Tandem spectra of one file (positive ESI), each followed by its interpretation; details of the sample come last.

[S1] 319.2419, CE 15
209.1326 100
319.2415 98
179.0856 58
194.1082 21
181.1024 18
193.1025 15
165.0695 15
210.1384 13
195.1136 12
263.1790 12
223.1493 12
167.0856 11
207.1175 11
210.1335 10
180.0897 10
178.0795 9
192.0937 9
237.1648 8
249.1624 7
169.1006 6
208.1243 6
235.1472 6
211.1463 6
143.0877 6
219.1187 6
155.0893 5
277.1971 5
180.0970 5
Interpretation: Candidate ion formulas, none certain: C24H31+ (61% of fragment height). Assuming C24H31+: main product ions: 277.1971 C21H25+, 263.1790 C20H23+, 237.1648 C18H21+, 223.1493 C17H19+, 209.1326 C16H17+, 207.1175 C16H15+, 193.1025 C15H13+, 181.1024 C14H13+, 179.0856 C14H11+, 169.1006 C13H13+, 167.0856 C13H11+, 165.0695 C13H9+. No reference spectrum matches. Retention time: 5.9 min.

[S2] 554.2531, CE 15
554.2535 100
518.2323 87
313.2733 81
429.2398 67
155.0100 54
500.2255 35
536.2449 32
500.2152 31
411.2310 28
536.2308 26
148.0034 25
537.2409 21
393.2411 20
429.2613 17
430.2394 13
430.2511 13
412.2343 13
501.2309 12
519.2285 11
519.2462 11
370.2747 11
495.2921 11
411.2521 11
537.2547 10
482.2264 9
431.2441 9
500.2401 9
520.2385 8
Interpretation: Precursor loses H2O to 536.2449, 3 H2O to 500.2255. No confident formula. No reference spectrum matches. Retention time: 6.0 min.

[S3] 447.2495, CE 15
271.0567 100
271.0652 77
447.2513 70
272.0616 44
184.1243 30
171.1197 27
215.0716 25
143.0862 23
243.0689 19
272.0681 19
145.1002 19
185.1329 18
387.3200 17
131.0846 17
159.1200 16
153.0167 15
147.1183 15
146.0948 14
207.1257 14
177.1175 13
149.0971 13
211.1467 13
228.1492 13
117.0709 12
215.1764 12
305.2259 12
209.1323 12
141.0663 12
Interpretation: Ion formula C24H40KO5+; adduct and structure open. Another ion of the same compound would help confirm this. Much of the strong signal is not assigned to this ion. Retention time: 6.1 min.

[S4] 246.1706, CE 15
118.0661 100 C8H8N+ (loss of C4H16O4)
115.0546 61 C9H7+ (loss of C3H17NO4)
146.0619 59
130.0631 51
143.0737 33
170.0635 30
129.0702 29 C10H9+ (loss of C2H15NO4)
159.0938 26
142.0667 23
144.0822 21
170.0578 21
117.0569 20 C8H7N+•
123.0826 18
157.1010 17 C12H13+ (loss of H11NO4)
127.0557 16
145.1011 16 C11H13+ (loss of CH11NO4)
130.0676 16
185.1365 16
155.0885 14
128.0628 14 C10H8+•
117.0699 14 C9H9+ (loss of C3H15NO4)
119.0834 14
145.0869 14 C7H13O3+ (loss of C5H11NO)
117.1050 12
188.0748 11
189.0740 10
103.0548 10 C8H7+ (loss of C4H17NO4)
117.1008 9
Interpretation: Tentative composition C12H24NO4+. This scan alone may not settle the call. (p = 0.77). Retention time: 6.2 min.

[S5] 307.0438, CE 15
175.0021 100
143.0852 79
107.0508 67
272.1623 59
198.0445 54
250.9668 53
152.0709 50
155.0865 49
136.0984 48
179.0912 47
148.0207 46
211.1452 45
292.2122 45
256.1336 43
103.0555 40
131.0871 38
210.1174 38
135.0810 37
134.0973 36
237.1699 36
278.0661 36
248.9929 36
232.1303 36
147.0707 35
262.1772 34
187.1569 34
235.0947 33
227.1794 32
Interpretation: Precursor loses C5H8O4 to 175.0021. No confident formula. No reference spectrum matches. Retention time: 6.3 min.

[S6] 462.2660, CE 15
337.2517 100
157.1012 63 C12H13+
126.0226 60 C2H8NO3S+
145.1017 51 C11H13+
119.0858 51 C9H11+
209.1356 47 C13H21S+
319.2400 39
133.1024 35 C10H13+
159.1164 34 C12H15+
185.1324 33 C14H17+
199.1493 33 C15H19+
161.1340 31
211.1473 31
169.1018 30 C13H13+
131.0857 29 C10H11+
462.2643 29 precursor
105.0706 27 C8H9+
183.1150 25
208.0660 25
147.1183 23
171.1185 23
183.1209 23 C11H19S+
239.1798 20 C18H23+
181.1010 18 C14H13+
213.1647 17 C16H21+
184.1193 17
320.2459 16
336.2392 16
Interpretation: C26H40NO4S+; most likely C26H43NO6S as [M+H-2H2O]+. No structure assigned. (p = 0.74). Retention time: 6.3 min.

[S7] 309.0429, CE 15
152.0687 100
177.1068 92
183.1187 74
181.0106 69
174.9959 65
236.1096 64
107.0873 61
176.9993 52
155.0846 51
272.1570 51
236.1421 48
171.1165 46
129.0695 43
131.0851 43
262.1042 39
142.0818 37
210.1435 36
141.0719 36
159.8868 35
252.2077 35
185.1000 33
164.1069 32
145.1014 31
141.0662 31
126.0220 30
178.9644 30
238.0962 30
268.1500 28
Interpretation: Fragments with one fitting formula: 129.0695 C10H9+. No confident formula. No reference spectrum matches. Retention time: 6.4 min.

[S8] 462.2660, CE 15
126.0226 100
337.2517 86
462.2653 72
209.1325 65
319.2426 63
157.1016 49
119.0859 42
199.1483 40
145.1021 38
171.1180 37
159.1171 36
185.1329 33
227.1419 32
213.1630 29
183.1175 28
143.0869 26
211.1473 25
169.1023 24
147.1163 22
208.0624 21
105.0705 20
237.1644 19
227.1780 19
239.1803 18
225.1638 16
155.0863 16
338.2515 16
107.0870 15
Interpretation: Fragments with one fitting formula: 171.1180 C13H15+, 169.1023 C13H13+, 159.1171 C12H15+, 157.1016 C12H13+, 155.0863 C12H11+, 145.1021 C11H13+, 119.0859 C9H11+, 105.0705 C8H9+. No confident formula. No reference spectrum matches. Retention time: 6.6 min.

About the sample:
MS platform: Waters SYNAPT G2-S
